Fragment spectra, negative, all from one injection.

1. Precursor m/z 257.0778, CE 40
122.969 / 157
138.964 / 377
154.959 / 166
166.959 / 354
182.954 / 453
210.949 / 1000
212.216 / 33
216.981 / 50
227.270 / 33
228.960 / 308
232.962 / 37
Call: Likely inorganic or metal-containing ion. (p = 0.80) The spectrum may be mixed. Observed at 251 s.

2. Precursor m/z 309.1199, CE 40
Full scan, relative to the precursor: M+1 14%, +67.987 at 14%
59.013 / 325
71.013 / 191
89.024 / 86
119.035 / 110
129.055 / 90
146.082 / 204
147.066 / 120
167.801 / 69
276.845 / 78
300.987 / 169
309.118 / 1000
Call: Tentative composition C12H21O9-. A better scan would help confirm this. (p = 0.80). Observed at 251 s.
Ranked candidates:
CC1OCC(OC2OC(CO)C(O)C(O)C2O)C(O)C1O as [M-H]- (11%)
CC(=CCOC1OC(CO)C(O)C(O)C1O)CO as [M+HCOO]- (8%)
OCC1OC(OCC2OC(O)CC(O)C2O)CC(O)C1O as [M-H]- (7%)
CC1OC(OC2C(O)OC(CO)C(O)C2O)CC(O)C1O as [M-H]- (6%)
none of these (68%)
Peak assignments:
59.013 = C2H3O2-
71.013 = C3H3O2-
89.024 = C3H5O3-
119.035 = C4H7O4-
129.055 = C6H9O3-
309.118 = precursor

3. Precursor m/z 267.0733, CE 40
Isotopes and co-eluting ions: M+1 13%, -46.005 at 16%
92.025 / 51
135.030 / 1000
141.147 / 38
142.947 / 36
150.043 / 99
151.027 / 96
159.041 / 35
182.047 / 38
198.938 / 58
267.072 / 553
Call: Tentative composition C10H11N4O5-. (p = 0.68). Observed at 252 s.
Peak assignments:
92.025 = C4H2N3-
135.030 = C5H3N4O-
267.072 = precursor

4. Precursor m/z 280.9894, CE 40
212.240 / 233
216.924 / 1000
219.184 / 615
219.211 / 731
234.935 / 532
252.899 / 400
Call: Likely inorganic or metal-containing ion. A better scan would help confirm this. (p = 0.78) The spectrum may be mixed. Observed at 252 s.

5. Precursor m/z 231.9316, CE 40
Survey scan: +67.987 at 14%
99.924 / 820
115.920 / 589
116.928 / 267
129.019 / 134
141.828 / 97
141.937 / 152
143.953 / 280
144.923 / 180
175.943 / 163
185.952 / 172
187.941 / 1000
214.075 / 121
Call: Likely inorganic or metal-containing ion. (p = 0.80). Observed at 252 s.

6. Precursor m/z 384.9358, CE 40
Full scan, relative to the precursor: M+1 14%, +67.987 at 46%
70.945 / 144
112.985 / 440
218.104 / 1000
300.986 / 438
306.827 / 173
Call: Likely inorganic or metal-containing ion. (p = 0.65). Observed at 253 s.

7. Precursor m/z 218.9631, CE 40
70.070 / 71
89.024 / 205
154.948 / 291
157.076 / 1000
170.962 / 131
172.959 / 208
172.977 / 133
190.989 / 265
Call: Unknown. The spectrum may be mixed. Observed at 253 s.

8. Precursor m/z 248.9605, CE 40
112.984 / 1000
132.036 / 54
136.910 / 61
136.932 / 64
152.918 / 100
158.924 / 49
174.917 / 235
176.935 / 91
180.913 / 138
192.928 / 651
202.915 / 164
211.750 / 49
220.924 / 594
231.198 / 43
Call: Likely inorganic or metal-containing ion. (p = 0.80) The spectrum may be mixed. Observed at 253 s.

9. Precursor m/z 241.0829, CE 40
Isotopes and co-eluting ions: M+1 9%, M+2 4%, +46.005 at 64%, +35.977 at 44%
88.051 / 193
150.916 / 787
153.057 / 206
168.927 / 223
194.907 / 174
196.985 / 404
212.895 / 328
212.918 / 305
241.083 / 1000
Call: Likely inorganic or metal-containing ion. (p = 0.80). Observed at 253 s.

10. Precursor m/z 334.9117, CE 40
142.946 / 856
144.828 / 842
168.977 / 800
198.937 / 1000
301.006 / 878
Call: Likely inorganic or metal-containing ion. (p = 0.65) The spectrum may be mixed. Observed at 254 s.

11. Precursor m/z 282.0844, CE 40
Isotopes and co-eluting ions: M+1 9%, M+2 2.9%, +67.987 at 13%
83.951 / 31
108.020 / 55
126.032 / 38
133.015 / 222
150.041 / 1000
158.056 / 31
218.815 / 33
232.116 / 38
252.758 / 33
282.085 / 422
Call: [M-H]- of C10H13N5O5, probably Guanosine, Nc1nc2c(ncn2C2OC(CO)C(O)C2O)c(=O)[nH]1. Likely class: Purine nucleosides. (p = 0.81). Observed at 254 s.
Ranked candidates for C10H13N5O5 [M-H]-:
Guanosine, Nc1nc2c(ncn2C2OC(CO)C(O)C2O)c(=O)[nH]1 (81%)
none of these (19%)
Peak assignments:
108.020 = C4H2N3O-
150.041 = C5H4N5O-
282.085 = precursor

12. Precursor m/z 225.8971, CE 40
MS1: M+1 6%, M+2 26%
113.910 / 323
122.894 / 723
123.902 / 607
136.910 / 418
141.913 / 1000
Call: Likely inorganic or metal-containing ion. (p = 0.80). Observed at 254 s.

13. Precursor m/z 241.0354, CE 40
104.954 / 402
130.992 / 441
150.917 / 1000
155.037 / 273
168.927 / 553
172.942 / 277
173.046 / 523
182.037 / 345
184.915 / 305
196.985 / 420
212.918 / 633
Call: Likely inorganic or metal-containing ion. (p = 0.80) The spectrum may be mixed. Observed at 255 s.

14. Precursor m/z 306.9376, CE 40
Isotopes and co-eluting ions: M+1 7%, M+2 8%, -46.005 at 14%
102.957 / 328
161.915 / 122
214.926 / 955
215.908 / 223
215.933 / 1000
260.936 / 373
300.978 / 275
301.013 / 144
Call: Likely inorganic or metal-containing ion. (p = 0.80). Observed at 255 s.

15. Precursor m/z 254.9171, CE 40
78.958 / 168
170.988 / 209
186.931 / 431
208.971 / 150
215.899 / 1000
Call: Likely inorganic or metal-containing ion. (p = 0.65) The spectrum may be mixed. Observed at 255 s.

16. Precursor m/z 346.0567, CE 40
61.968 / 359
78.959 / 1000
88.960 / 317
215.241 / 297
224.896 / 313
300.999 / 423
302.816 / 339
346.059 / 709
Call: Likely inorganic or metal-containing ion. (p = 0.65). Observed at 255 s.

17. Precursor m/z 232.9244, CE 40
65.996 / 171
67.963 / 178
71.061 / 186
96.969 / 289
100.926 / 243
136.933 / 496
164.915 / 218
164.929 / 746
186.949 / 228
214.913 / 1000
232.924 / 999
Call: Likely inorganic or metal-containing ion. (p = 0.80) The spectrum may be mixed. Observed at 256 s.

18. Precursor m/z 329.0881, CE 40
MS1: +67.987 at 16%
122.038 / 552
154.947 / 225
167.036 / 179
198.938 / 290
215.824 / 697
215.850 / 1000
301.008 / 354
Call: Tentative composition C14H17O9-. A better scan would help confirm this. Some main peaks are unassigned, so the spectrum may be mixed. Observed at 256 s.

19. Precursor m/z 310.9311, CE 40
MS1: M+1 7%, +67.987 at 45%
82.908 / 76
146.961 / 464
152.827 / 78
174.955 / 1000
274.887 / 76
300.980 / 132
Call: Likely inorganic or metal-containing ion. (p = 0.80). Observed at 256 s.

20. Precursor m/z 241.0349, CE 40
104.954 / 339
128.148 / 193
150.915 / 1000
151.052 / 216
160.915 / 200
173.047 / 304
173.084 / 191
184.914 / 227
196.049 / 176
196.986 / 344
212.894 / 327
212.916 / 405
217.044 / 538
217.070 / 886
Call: Likely inorganic or metal-containing ion. A better scan would help confirm this. (p = 0.78) The spectrum may be mixed. Observed at 256 s.

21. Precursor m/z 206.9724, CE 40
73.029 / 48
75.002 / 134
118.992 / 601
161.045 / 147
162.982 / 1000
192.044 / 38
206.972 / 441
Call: Neutral losses: CO2 to 162.982. The spectrum may be mixed. Observed at 257 s.

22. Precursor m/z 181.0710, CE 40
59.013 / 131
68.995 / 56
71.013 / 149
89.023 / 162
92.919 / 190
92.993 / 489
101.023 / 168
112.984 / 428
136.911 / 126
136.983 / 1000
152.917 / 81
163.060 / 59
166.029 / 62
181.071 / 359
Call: No annotation. The spectrum may be mixed. Observed at 257 s.

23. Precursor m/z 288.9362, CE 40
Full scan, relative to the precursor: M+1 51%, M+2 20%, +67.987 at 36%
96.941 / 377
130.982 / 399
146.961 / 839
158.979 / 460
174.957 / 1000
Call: Likely inorganic or metal-containing ion. (p = 0.80). Observed at 257 s.

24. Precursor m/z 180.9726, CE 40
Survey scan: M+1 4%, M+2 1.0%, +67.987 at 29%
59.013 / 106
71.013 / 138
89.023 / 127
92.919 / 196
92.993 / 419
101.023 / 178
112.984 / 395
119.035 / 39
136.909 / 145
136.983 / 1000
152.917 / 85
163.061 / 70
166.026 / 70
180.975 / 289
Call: Likely inorganic or metal-containing ion. (p = 0.80). Observed at 257 s.

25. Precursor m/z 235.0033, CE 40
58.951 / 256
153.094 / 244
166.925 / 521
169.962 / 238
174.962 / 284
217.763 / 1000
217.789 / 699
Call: Likely inorganic or metal-containing ion. (p = 0.65) The spectrum may be mixed. Observed at 257 s.

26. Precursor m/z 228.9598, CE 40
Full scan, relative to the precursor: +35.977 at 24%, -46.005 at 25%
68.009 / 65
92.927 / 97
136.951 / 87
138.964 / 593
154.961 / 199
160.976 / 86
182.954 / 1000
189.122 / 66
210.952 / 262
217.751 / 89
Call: Likely inorganic or metal-containing ion. (p = 0.80). Observed at 257 s.

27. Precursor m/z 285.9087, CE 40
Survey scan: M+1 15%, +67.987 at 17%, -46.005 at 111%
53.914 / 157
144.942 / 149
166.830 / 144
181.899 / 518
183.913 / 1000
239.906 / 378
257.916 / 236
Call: Likely inorganic or metal-containing ion. (p = 0.80). Observed at 257 s.

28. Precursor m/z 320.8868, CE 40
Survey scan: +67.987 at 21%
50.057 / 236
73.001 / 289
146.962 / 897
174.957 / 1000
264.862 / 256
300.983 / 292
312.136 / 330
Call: Likely inorganic or metal-containing ion. (p = 0.80). Observed at 257 s.

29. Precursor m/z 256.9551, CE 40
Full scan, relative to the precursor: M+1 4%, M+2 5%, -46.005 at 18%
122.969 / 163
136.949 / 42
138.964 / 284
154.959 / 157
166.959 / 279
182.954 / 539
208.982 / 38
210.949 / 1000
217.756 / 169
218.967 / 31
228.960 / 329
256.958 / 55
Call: Likely inorganic or metal-containing ion. (p = 0.80). Observed at 258 s.

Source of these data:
Source: Triticum aestivum
Acquired on: Thermo Q Exactive HF-X Orbitrap
Extract: 80% methanol
Method: negative polarity, C18
Material: grain
Strain: Zhoumai 22
Sample: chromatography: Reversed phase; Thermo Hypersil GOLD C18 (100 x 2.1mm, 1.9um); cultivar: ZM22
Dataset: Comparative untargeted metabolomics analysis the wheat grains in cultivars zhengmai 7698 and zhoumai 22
